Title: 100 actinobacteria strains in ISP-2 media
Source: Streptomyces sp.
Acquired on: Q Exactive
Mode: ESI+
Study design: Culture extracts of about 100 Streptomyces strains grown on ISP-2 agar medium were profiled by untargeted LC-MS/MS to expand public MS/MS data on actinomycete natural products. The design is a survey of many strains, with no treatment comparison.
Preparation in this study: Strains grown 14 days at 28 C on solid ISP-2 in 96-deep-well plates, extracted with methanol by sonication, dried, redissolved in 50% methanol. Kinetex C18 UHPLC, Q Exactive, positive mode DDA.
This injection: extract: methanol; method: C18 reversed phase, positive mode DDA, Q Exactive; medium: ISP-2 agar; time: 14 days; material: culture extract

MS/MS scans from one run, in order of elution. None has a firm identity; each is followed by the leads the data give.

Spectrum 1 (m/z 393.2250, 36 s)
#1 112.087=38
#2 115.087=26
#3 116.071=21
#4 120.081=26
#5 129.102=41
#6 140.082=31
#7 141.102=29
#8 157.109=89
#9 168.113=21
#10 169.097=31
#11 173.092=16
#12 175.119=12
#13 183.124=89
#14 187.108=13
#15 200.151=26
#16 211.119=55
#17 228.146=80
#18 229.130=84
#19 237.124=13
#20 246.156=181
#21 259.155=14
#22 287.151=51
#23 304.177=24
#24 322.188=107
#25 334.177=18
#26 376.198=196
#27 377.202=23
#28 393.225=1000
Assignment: [M+H]+ of C18H28N6O4; a weak lead is Arg-Ala-Phe, CC(NC(=O)C(N)CCCN=C(N)N)C(=O)NC(Cc1ccccc1)C(=O)O or something close to it. Class: Polypeptides. Confidence 0.52.
Peak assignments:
- 393.225 precursor
- 376.198 C18H26N5O4+ (NH3 lost)
- 334.177 C17H24N3O4+ (CH5N3 lost)
- 322.188 C15H24N5O3+ (C3H5NO lost)
- 304.177 C15H22N5O2+ (C3H7NO2 lost)
- 287.151 C15H19N4O2+
- 259.155 C14H19N4O+
- 246.156 C9H20N5O3+
- 237.124 C12H17N2O3+
- 229.130 C9H17N4O3+
- 228.146 C9H18N5O2+
- 211.119 C9H15N4O2+
- 200.151 C8H18N5O+
- 187.108 C8H15N2O3+
- 183.124 C8H15N4O+
- 175.119 C6H15N4O2+
- 173.092 C7H13N2O3+
- 169.097 C8H13N2O2+
- 168.113 C8H14N3O+
- 157.109 C6H13N4O+
- 141.102 C7H13N2O+
- 140.082 C6H10N3O+
- 129.102 C6H13N2O+
- 120.081 C8H10N+
- 116.071 C5H10NO2+
- 115.087 C5H11N2O+
- 112.087 C5H10N3+
Ranked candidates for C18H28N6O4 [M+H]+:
- Arg-Ala-Phe, CC(NC(=O)C(N)CCCN=C(N)N)C(=O)NC(Cc1ccccc1)C(=O)O (0.10)
- something else (0.90)

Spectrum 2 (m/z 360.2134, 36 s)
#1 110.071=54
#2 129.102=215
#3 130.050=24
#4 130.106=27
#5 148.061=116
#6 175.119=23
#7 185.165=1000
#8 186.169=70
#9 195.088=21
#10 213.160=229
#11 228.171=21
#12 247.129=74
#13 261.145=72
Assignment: C16H30N3O6+; most likely C16H29N3O6 as [M+H]+. No structure assigned. Class: Polypeptides. Confidence 0.99.
Peak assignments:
- 261.145 C11H21N2O5+ (C5H9NO lost)
- 247.129 C10H19N2O5+
- 213.160 C11H21N2O2+
- 185.165 C10H21N2O+
- 148.061 C5H10NO4+
- 129.102 C6H13N2O+
- 110.071 C5H8N3+
Ranked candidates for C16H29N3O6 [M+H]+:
- Leu-Val-Glu, CC(C)CC(N)C(=O)NC(C(=O)NC(CCC(=O)O)C(=O)O)C(C)C (0.07)
- Ile-Val-Glu, CCC(C)C(N)C(=O)NC(C(=O)NC(CCC(=O)O)C(=O)O)C(C)C (0.05)
- something else (0.88)

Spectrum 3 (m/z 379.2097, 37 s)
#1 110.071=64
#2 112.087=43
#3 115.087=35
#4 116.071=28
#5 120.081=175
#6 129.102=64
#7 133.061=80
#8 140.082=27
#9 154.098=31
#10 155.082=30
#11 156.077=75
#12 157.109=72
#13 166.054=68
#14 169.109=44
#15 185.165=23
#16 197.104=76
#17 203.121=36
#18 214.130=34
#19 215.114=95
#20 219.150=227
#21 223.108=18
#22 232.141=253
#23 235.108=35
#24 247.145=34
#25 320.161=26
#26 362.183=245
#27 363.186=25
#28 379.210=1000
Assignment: [M+H]+ of C17H26N6O4; a weak lead is Arg-Gly-Phe, NC(N)=NCCCC(N)C(=O)NCC(=O)NC(Cc1ccccc1)C(=O)O or something close to it. Class: Polypeptides. Confidence 0.52.
Peak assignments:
- 379.210 precursor
- 362.183 C17H24N5O4+ (NH3 lost)
- 320.161 C16H22N3O4+ (CH5N3 lost)
- 247.145 C14H19N2O2+
- 235.108 C12H15N2O3+
- 232.141 C8H18N5O3+
- 223.108 C11H15N2O3+
- 219.150 C13H19N2O+
- 215.114 C8H15N4O3+
- 214.130 C8H16N5O2+
- 197.104 C8H13N4O2+
- 185.165 C10H21N2O+
- 169.109 C7H13N4O+
- 166.054 C11H6N2+•
- 157.109 C6H13N4O+
- 156.077 C6H10N3O2+
- 155.082 C7H11N2O2+
- 154.098 C7H12N3O+
- 140.082 C6H10N3O+
- 133.061 C4H9N2O3+
- 129.102 C6H13N2O+
- 120.081 C8H10N+
- 116.071 C5H10NO2+
- 115.087 C5H11N2O+
- 112.087 C5H10N3+
- 110.071 C5H8N3+
Ranked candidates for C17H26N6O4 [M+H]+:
- Arg-Gly-Phe, NC(N)=NCCCC(N)C(=O)NCC(=O)NC(Cc1ccccc1)C(=O)O (0.17)
- something else (0.83)

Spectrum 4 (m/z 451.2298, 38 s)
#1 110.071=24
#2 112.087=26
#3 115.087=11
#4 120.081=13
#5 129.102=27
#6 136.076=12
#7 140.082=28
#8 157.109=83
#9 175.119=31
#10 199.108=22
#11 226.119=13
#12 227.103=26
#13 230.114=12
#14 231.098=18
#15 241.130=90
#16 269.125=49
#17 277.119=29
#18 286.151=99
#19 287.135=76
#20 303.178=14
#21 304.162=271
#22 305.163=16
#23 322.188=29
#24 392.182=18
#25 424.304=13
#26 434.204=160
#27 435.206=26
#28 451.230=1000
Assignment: [M+H]+ of C20H30N6O6; a weak lead is Arg-Glu-Phe, NC(N)=NCCCC(N)C(=O)NC(CCC(=O)O)C(=O)NC(Cc1ccccc1)C(=O)O or something close to it. Confidence 0.52.
Peak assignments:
- 451.230 precursor
- 434.204 C20H28N5O6+ (NH3 lost)
- 392.182 C19H26N3O6+ (CH5N3 lost)
- 322.188 C15H24N5O3+
- 304.162 C11H22N5O5+
- 303.178 C11H23N6O4+
- 287.135 C11H19N4O5+
- 286.151 C11H20N5O4+
- 277.119 C14H17N2O4+
- 269.125 C11H17N4O4+
- 241.130 C10H17N4O3+
- 231.098 C9H15N2O5+
- 230.114 C9H16N3O4+
- 227.103 C10H15N2O4+
- 226.119 C10H16N3O3+
- 199.108 C9H15N2O3+
- 175.119 C6H15N4O2+
- 157.109 C6H13N4O+
- 140.082 C6H10N3O+
- 136.076 C8H10NO+
- 129.102 C6H13N2O+
- 120.081 C8H10N+
- 115.087 C5H11N2O+
- 112.087 C5H10N3+
- 110.071 C5H8N3+
Ranked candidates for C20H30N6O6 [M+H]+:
- Arg-Glu-Phe, NC(N)=NCCCC(N)C(=O)NC(CCC(=O)O)C(=O)NC(Cc1ccccc1)C(=O)O (0.22)
- something else (0.78)

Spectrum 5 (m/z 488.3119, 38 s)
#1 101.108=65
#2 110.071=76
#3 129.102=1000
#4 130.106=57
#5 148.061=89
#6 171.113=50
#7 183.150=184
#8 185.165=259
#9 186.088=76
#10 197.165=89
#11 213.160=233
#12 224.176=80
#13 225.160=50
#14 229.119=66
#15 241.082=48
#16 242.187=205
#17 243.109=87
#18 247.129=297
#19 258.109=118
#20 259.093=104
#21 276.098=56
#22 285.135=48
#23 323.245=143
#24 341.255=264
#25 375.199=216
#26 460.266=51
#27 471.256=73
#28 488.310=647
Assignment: Fragments with one fitting formula: 148.061 C5H10NO4+, 129.102 C6H13N2O+, 110.071 C5H8N3+, 101.108 C5H13N2+. Ranked ion formulas (unconfirmed): C27H42N3O5+ (score 0.14, explains 77%).

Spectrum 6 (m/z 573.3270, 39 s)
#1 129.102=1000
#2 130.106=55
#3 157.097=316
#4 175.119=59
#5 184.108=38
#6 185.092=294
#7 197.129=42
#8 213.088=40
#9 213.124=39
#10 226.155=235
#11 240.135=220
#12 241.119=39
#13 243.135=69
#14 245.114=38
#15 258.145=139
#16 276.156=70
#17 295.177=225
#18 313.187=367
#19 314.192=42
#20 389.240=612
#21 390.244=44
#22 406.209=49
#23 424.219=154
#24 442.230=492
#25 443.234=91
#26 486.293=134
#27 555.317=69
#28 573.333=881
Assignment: Fragments with one fitting formula: 157.097 C7H13N2O2+, 129.102 C6H13N2O+.

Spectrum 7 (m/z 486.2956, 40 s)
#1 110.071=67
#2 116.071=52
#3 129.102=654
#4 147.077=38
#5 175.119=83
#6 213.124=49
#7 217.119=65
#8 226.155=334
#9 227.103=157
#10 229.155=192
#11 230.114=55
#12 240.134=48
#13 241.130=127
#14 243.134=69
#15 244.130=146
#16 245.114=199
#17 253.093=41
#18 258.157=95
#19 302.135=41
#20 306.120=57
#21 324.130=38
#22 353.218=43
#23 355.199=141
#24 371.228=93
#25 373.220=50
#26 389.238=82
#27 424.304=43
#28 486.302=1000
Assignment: Fragments with one fitting formula: 147.077 C5H11N2O3+, 129.102 C6H13N2O+, 116.071 C5H10NO2+, 110.071 C5H8N3+.

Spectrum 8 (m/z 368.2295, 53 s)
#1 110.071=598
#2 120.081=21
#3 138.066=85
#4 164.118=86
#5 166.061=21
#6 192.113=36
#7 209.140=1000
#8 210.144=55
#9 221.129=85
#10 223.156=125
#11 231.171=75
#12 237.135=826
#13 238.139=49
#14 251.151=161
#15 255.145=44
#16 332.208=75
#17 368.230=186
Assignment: C17H30N5O4+; most likely C17H29N5O4 as [M+H]+. No structure assigned. Confidence 0.96.
Peak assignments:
- 368.230 precursor
- 332.208 C17H26N5O2+ (2 H2O lost)
- 255.145 C11H19N4O3+
- 251.151 C12H19N4O2+
- 237.135 C11H17N4O2+
- 231.171 C11H23N2O3+
- 223.156 C11H19N4O+
- 221.129 C12H17N2O2+
- 209.140 C10H17N4O+
- 164.118 C9H14N3+
- 138.066 C6H8N3O+
- 110.071 C5H8N3+
Ranked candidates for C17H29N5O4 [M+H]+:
- CCC(C)C(NC(=O)C(NC(=O)C(N)Cc1cnc[nH]1)C(C)C)C(=O)O (0.17)
- CC(C)CC(NC(=O)C(NC(=O)C(N)Cc1cnc[nH]1)C(C)C)C(=O)O (0.06)
- something else (0.77)

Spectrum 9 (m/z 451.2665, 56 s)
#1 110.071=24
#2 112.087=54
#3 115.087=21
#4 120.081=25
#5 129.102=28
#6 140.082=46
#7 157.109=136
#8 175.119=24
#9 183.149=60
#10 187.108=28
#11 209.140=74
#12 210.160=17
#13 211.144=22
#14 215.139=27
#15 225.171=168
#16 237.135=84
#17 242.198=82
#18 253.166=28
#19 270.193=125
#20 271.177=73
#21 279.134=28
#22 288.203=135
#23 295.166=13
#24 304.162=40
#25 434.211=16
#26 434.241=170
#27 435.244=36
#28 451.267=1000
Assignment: [M+H]+ of C21H34N6O5; a weak lead is Arg-Leu-Tyr, CC(C)CC(NC(=O)C(N)CCCN=C(N)N)C(=O)NC(Cc1ccc(O)cc1)C(=O)O or something close to it. Class: Polypeptides. Confidence 0.50.
Peak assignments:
- 451.267 precursor
- 434.241 C21H32N5O5+ (NH3 lost)
- 304.162 C11H22N5O5+
- 295.166 C15H23N2O4+
- 288.203 C12H26N5O3+
- 279.134 C14H19N2O4+
- 271.177 C12H23N4O3+
- 270.193 C12H24N5O2+
- 253.166 C12H21N4O2+
- 242.198 C11H24N5O+
- 237.135 C11H17N4O2+
- 225.171 C11H21N4O+
- 215.139 C10H19N2O3+
- 210.160 C11H20N3O+
- 209.140 C10H17N4O+
- 187.108 C8H15N2O3+
- 183.149 C10H19N2O+
- 175.119 C6H15N4O2+
- 157.109 C6H13N4O+
- 140.082 C6H10N3O+
- 129.102 C6H13N2O+
- 120.081 C8H10N+
- 115.087 C5H11N2O+
- 112.087 C5H10N3+
- 110.071 C5H8N3+

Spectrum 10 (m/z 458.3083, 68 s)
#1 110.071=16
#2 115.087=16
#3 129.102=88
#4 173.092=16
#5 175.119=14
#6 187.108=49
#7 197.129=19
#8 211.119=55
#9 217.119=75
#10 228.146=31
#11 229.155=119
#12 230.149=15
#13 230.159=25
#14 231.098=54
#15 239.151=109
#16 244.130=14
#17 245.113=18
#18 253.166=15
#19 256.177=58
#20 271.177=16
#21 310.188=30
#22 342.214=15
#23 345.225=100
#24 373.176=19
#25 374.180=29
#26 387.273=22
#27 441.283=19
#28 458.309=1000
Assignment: Best ion formula, uncertain: C20H40N7O5+. Confidence 0.56.
Peak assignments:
- 458.309 precursor
- 441.283 C20H37N6O5+ (NH3 lost)
- 387.273 C17H35N6O4+ (C3H5NO lost)
- 345.225 C14H29N6O4+
- 342.214 C15H28N5O4+
- 310.188 C14H24N5O3+
- 271.177 C12H23N4O3+
- 256.177 C11H22N5O2+
- 253.166 C12H21N4O2+
- 245.113 C10H17N2O5+
- 239.151 C11H19N4O2+
- 231.098 C9H15N2O5+
- 229.155 C11H21N2O3+
- 228.146 C9H18N5O2+
- 217.119 C9H17N2O4+
- 211.119 C9H15N4O2+
- 197.129 C10H17N2O2+
- 187.108 C8H15N2O3+
- 175.119 C6H15N4O2+
- 173.092 C7H13N2O3+
- 129.102 C6H13N2O+
- 115.087 C5H11N2O+
- 110.071 C5H8N3+

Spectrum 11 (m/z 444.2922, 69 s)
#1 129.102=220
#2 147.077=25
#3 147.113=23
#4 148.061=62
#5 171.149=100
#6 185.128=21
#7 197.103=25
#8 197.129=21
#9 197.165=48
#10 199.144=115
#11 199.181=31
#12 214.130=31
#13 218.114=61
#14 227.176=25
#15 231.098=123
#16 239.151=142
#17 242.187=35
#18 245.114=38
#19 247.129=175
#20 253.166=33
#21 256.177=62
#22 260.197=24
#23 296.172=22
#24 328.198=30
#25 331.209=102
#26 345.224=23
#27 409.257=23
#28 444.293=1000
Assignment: Fragments with one fitting formula: 171.149 C9H19N2O+, 148.061 C5H10NO4+, 147.113 C6H15N2O2+, 147.077 C5H11N2O3+, 129.102 C6H13N2O+.

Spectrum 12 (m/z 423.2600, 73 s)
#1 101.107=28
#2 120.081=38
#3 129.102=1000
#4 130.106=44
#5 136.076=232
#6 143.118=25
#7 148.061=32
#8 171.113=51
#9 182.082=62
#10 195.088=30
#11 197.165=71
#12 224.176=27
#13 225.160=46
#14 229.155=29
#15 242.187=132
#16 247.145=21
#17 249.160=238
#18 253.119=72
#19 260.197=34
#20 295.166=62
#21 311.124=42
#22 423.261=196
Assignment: [M+H]+ of C21H34N4O5; a weak lead is Lys-Tyr-Leu, CC(C)CC(NC(=O)C(Cc1ccc(O)cc1)NC(=O)C(N)CCCCN)C(=O)O or something close to it. Class: Polypeptides. Confidence 0.51.
Peak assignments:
- 423.261 precursor
- 295.166 C15H23N2O4+
- 253.119 C12H17N2O4+
- 249.160 C14H21N2O2+
- 242.187 C12H24N3O2+
- 225.160 C12H21N2O2+
- 197.165 C11H21N2O+
- 182.082 C9H12NO3+
- 171.113 C8H15N2O2+
- 136.076 C8H10NO+
- 129.102 C6H13N2O+

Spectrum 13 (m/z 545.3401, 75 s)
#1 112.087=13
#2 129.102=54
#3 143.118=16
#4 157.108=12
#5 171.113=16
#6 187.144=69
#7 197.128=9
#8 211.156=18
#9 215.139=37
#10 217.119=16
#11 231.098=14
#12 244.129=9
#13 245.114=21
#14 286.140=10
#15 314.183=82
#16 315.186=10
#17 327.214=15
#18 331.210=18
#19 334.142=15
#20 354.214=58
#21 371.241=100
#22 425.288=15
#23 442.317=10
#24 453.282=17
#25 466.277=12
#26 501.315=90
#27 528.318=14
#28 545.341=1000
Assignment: Fragments with one fitting formula: 171.113 C8H15N2O2+, 157.108 C6H13N4O+, 143.118 C7H15N2O+, 129.102 C6H13N2O+, 112.087 C5H10N3+.

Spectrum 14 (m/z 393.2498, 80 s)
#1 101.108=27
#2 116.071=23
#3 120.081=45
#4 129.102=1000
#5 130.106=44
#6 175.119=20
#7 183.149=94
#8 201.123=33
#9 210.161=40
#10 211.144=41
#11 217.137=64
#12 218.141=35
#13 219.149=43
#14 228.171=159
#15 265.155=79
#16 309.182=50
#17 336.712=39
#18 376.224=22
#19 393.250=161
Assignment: [M+H]+ of C20H32N4O4; a weak lead is Lys-Val-Phe, CC(C)C(NC(=O)C(N)CCCCN)C(=O)NC(Cc1ccccc1)C(=O)O or something close to it. Class: Polypeptides. Confidence 0.52.
Peak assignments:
- 393.250 precursor
- 309.182 C16H25N2O4+ (C4H8N2 lost)
- 265.155 C14H21N2O3+
- 228.171 C11H22N3O2+
- 219.149 C13H19N2O+
- 211.144 C11H19N2O2+
- 210.161 C11H20N3O+
- 183.149 C10H19N2O+
- 129.102 C6H13N2O+
- 120.081 C8H10N+
Ranked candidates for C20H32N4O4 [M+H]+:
- Lys-Val-Phe, CC(C)C(NC(=O)C(N)CCCCN)C(=O)NC(Cc1ccccc1)C(=O)O (0.23)
- something else (0.77)

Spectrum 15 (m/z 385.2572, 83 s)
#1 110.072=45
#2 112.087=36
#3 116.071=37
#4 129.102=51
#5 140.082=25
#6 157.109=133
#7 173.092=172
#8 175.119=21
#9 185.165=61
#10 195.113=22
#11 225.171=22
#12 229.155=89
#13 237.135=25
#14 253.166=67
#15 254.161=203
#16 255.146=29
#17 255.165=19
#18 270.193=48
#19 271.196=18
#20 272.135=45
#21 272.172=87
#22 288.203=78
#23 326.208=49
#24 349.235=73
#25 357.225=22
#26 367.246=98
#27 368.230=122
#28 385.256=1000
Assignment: Mass differences fit NH3 to 368.230, H2O to 367.246, C2H4 to 357.225, 2 H2O to 349.235. Ranked ion formulas (unconfirmed): C17H33N6O4+ (score 0.66, explains 100%). Top candidate: [M+H]+ of C17H32N6O4. Assuming C17H33N6O4+: fragments: 368.230 C17H30N5O4+, 367.246 C17H31N6O3+, 357.225 C15H29N6O4+, 349.235 C17H29N6O2+, 326.208 C16H28N3O4+, 288.203 C12H26N5O3+, 272.172 C11H22N5O3+, 272.135 C10H18N5O4+, 270.193 C12H24N5O2+, 255.146 C11H19N4O3+, 254.161 C11H20N5O2+, 253.166 C12H21N4O2+, 237.135 C11H17N4O2+, 229.155 C11H21N2O3+, 225.171 C11H21N4O+, 195.113 C10H15N2O2+, 185.165 C10H21N2O+, 175.119 C6H15N4O2+, 173.092 C7H13N2O3+, 157.109 C6H13N4O+, 140.082 C6H10N3O+, 129.102 C6H13N2O+, 116.071 C5H10NO2+, 112.087 C5H10N3+, 110.072 C5H8N3+.

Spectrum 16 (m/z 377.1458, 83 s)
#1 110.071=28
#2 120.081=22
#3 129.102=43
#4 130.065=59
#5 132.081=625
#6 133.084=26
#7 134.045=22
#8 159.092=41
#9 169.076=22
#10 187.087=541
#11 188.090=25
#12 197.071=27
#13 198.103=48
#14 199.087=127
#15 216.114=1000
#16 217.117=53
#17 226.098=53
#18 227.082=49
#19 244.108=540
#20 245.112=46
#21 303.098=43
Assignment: [M+H]+ of C17H20N4O6; a weak lead is NCC(=O)NC(Cc1c[nH]c2ccccc12)C(=O)NC(CC(=O)O)C(=O)O or something close to it. Class: Carboxylic acids and derivatives. Confidence 0.67.
Peak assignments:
- 303.098 C15H15N2O5+ (C2H6N2O lost)
- 244.108 C13H14N3O2+
- 227.082 C13H11N2O2+
- 226.098 C13H12N3O+
- 216.114 C12H14N3O+
- 199.087 C12H11N2O+
- 198.103 C12H12N3+
- 187.087 C11H11N2O+
- 159.092 C10H11N2+
- 132.081 C9H10N+
- 130.065 C9H8N+
- 129.102 C6H13N2O+
Ranked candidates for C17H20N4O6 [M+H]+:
- NCC(=O)NC(Cc1c[nH]c2ccccc12)C(=O)NC(CC(=O)O)C(=O)O (0.67)
- something else (0.33)

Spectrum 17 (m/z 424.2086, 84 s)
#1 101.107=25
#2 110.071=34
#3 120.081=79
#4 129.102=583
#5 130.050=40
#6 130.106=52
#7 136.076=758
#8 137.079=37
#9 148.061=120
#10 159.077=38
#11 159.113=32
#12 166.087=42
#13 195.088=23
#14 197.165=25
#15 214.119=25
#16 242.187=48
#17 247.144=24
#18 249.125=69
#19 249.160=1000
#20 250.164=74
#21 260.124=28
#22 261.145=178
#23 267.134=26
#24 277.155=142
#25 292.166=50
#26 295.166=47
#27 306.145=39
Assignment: [M+H]+ of C20H29N3O7; a weak lead is Leu-Tyr-Glu, CC(C)CC(N)C(=O)NC(Cc1ccc(O)cc1)C(=O)NC(CCC(=O)O)C(=O)O or something close to it. Class: Polypeptides. Confidence 0.52.
Peak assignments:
- 295.166 C15H23N2O4+
- 292.166 C15H22N3O3+
- 277.155 C15H21N2O3+
- 261.145 C11H21N2O5+
- 249.160 C14H21N2O2+
- 249.125 C13H17N2O3+
- 242.187 C12H24N3O2+
- 166.087 C9H12NO2+
- 148.061 C5H10NO4+
- 136.076 C8H10NO+
- 129.102 C6H13N2O+
- 120.081 C8H10N+
Ranked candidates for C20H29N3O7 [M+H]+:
- Tyr-Leu-Glu, CC(C)CC(NC(=O)C(N)Cc1ccc(O)cc1)C(=O)NC(CCC(=O)O)C(=O)O (0.10)
- Leu-Tyr-Glu, CC(C)CC(N)C(=O)NC(Cc1ccc(O)cc1)C(=O)NC(CCC(=O)O)C(=O)O (0.04)
- something else (0.86)

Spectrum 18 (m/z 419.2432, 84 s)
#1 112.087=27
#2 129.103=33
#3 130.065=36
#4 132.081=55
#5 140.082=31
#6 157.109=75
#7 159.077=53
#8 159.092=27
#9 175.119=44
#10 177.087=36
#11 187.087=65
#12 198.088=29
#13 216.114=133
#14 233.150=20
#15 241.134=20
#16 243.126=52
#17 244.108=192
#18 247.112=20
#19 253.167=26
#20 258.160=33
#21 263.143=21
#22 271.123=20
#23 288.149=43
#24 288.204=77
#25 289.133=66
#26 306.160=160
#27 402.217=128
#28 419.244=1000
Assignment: C17H35N6O4S+; most likely C17H34N6O4S as [M+H]+. No structure assigned. Confidence 0.81.
Peak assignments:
- 419.244 precursor
- 402.217 C17H32N5O4S+ (NH3 lost)
- 306.160 C11H24N5O3S+
- 289.133 C11H21N4O3S+
- 288.204 C12H26N5O3+
- 288.149 C11H22N5O2S+
- 271.123 C11H19N4O2S+
- 263.143 C11H23N2O3S+
- 258.160 C15H20N3O+
- 253.167 C12H21N4O2+
- 247.112 C10H19N2O3S+
- 244.108 C5H18N5O4S+
- 233.150 C10H21N2O4+
- 216.114 C12H14N3O+
- 198.088 C8H12N3O3+
- 187.087 C11H11N2O+
- 177.087 C6H13N2O4+
- 175.119 C6H15N4O2+
- 159.092 C10H11N2+
- 159.077 C6H11N2O3+
- 157.109 C6H13N4O+
- 140.082 C6H10N3O+
- 132.081 C9H10N+
- 130.065 C9H8N+
- 129.103 C6H13N2O+
- 112.087 C5H10N3+

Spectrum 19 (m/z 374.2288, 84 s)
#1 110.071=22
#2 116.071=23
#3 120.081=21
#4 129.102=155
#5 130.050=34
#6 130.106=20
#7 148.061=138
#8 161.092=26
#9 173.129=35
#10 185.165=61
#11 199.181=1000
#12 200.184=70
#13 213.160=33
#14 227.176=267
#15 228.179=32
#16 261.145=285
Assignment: [M+H]+ of C17H31N3O6; a weak lead is Leu-Ile-Glu, CCC(C)C(NC(=O)C(N)CC(C)C)C(=O)NC(CCC(=O)O)C(=O)O or something close to it. Confidence 0.52.
Peak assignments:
- 261.145 C11H21N2O5+
- 227.176 C12H23N2O2+
- 199.181 C11H23N2O+
- 185.165 C10H21N2O+
- 148.061 C5H10NO4+
- 129.102 C6H13N2O+
Ranked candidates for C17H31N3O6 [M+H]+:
- Leu-Leu-Glu, CC(C)CC(N)C(=O)NC(CC(C)C)C(=O)NC(CCC(=O)O)C(=O)O (0.15)
- Ile-Ile-Glu, CCC(C)C(N)C(=O)NC(C(=O)NC(CCC(=O)O)C(=O)O)C(C)CC (0.06)
- Ile-Leu-Glu, CCC(C)C(N)C(=O)NC(CC(C)C)C(=O)NC(CCC(=O)O)C(=O)O (0.04)
- Leu-Ile-Glu, CCC(C)C(NC(=O)C(N)CC(C)C)C(=O)NC(CCC(=O)O)C(=O)O (0.03)
- something else (0.72)
